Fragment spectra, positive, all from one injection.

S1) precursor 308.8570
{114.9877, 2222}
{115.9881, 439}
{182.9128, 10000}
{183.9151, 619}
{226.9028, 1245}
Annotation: Likely inorganic or metal-containing ion. Estimated probability 0.80. It comes off at 0.4 min.

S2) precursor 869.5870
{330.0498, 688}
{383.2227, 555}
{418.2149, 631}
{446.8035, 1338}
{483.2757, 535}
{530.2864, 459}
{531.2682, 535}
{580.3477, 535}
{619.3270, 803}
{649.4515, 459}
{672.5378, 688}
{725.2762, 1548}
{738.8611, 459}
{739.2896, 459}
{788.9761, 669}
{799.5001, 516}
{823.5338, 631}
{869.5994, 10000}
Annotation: Tentative composition C42H86NaO16+. Another ion of the same compound would help confirm this. It comes off at 10.5 min.

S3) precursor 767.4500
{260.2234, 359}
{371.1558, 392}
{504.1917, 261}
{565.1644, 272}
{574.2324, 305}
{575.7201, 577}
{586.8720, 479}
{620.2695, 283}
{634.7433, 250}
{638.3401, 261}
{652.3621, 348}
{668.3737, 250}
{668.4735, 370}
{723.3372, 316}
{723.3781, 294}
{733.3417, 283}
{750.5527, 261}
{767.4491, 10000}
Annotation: Tentative composition C36H72KO14+. Another ion of the same compound would help confirm this. It comes off at 10.1 min.

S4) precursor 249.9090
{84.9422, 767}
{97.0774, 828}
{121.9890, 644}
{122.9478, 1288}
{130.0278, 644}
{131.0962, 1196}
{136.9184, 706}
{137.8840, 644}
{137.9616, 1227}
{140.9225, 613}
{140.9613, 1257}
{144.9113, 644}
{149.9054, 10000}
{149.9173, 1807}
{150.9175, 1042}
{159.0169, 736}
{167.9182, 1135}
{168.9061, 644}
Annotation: Likely inorganic or metal-containing ion. Estimated probability 0.65. It comes off at 16.8 min.

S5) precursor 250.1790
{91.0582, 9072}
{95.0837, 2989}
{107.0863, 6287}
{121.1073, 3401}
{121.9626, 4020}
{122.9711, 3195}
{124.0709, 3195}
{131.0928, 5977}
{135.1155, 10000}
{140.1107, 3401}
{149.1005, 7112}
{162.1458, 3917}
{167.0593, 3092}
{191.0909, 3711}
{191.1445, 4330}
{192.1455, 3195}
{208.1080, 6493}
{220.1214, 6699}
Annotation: Tentative composition C15H24NO2+. It comes off at 8.6 min.

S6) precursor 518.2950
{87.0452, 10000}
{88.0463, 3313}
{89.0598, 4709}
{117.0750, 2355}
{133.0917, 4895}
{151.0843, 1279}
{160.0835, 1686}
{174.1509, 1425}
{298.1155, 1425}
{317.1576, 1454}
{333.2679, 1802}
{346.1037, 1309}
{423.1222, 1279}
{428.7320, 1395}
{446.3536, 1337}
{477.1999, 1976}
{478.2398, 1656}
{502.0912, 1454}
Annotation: Tentative composition C25H44NO10+. The call may need more than this one scan. It comes off at 4.8 min.

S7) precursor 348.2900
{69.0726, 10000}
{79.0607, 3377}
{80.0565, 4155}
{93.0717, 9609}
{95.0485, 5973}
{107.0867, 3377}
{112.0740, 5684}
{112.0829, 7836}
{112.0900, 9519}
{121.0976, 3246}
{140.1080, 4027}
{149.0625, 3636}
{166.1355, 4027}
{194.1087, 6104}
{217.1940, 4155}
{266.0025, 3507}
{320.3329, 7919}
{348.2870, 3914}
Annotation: Tentative composition C22H38NO2+. It comes off at 13.0 min.

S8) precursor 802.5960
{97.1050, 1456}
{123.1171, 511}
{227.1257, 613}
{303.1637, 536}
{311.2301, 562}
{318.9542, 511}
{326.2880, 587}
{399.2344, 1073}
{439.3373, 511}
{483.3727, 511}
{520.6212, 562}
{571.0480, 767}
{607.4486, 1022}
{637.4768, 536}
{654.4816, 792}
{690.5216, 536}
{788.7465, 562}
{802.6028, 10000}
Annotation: Tentative composition C44H85NO9P+. It comes off at 14.2 min.

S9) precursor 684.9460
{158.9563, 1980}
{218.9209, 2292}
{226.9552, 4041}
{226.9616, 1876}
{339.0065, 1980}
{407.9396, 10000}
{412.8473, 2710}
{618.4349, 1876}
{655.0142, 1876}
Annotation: Likely inorganic or metal-containing ion. Estimated probability 0.65. It comes off at 16.5 min.

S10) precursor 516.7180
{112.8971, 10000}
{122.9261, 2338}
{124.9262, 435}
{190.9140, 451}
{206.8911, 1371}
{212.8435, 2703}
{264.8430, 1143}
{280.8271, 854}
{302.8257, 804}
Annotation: Likely inorganic or metal-containing ion. Estimated probability 0.65. It comes off at 0.4 min.

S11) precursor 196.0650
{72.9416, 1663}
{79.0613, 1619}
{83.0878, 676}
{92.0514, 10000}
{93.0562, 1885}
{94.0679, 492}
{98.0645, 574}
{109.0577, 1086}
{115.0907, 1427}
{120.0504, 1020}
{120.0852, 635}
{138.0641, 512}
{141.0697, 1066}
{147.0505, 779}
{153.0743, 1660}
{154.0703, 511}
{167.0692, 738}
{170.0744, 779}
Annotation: Tentative composition C7H10N5S+. A better scan would help confirm this. It comes off at 3.8 min.

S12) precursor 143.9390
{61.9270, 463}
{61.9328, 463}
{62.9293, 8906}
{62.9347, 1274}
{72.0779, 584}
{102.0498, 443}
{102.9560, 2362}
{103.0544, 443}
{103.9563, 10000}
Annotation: Likely inorganic or metal-containing ion. Estimated probability 0.65. It comes off at 16.5 min.

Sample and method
Source given for the study: cover crops
Preparation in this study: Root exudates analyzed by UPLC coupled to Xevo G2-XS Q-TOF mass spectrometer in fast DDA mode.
Material: root exudate
Title: CoverCrop RootExudates LCMS/MS DDA
Tags: cover crops
